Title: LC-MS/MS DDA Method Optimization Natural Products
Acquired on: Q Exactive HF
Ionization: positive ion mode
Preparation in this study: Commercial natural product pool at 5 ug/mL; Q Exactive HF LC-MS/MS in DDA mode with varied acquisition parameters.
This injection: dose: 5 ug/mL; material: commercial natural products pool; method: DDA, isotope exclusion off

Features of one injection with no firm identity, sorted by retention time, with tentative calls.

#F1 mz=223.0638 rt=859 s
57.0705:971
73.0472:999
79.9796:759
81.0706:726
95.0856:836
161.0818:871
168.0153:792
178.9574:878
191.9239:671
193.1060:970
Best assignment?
Likely inorganic or metal-containing ion. This scan alone may not settle the call. (p = 0.78)

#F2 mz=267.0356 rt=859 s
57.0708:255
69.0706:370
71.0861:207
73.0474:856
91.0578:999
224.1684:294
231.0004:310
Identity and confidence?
Likely metal adduct ion. This scan alone may not settle the call. (p = 0.95)

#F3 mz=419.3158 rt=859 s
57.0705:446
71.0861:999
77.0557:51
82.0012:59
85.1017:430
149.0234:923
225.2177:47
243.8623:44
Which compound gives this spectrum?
Likely formula C26H42O4 ([M+H]+, ion C26H43O4+). (p = 0.98).
Annotated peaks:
  57.0705 C4H9+
  71.0861 C5H11+
  85.1017 C6H13+
  149.0234 C8H5O3+
Chance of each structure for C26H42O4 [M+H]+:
  0.30 Diisononyl phthalate, CC(C)CCCCCCOC(=O)c1ccccc1C(=O)OCCCCCCC(C)C
  0.05 Bis(3,5,5-trimethylhexyl) phthalate, CC(CCOC(=O)c1ccccc1C(=O)OCCC(C)CC(C)(C)C)CC(C)(C)C
  0.03 bis(2,4-dimethylheptyl) benzene-1,2-dicarboxylate, CCCC(C)CC(C)COC(=O)c1ccccc1C(=O)OCC(C)CC(C)CCC
  0.62 not listed

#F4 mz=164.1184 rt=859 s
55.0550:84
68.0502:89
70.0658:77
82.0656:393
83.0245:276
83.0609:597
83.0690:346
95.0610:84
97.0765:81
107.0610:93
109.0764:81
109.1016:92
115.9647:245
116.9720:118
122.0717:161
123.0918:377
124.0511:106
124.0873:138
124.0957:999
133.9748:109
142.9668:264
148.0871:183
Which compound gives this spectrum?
Ion formula probably C9H14N3+. Some main peaks are unassigned, so the spectrum may be mixed.

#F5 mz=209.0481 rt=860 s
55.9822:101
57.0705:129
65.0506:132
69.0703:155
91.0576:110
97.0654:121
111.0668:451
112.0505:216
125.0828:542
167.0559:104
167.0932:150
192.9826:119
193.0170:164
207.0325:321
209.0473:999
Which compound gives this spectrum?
Likely metal adduct ion. This scan alone may not settle the call. (p = 0.95)

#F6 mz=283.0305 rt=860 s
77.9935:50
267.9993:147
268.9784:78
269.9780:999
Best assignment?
Likely inorganic or metal-containing ion. This scan alone may not settle the call. (p = 0.78)

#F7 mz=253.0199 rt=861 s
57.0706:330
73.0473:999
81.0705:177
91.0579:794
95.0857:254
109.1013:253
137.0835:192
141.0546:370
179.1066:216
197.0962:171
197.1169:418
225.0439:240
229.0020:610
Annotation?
Likely siloxane background ion. This scan alone may not settle the call. (p = 0.93)

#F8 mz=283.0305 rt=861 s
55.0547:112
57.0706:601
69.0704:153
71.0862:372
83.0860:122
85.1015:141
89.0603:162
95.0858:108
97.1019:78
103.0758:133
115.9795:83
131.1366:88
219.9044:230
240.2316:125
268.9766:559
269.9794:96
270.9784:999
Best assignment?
Likely inorganic or metal-containing ion. This scan alone may not settle the call. (p = 0.78)
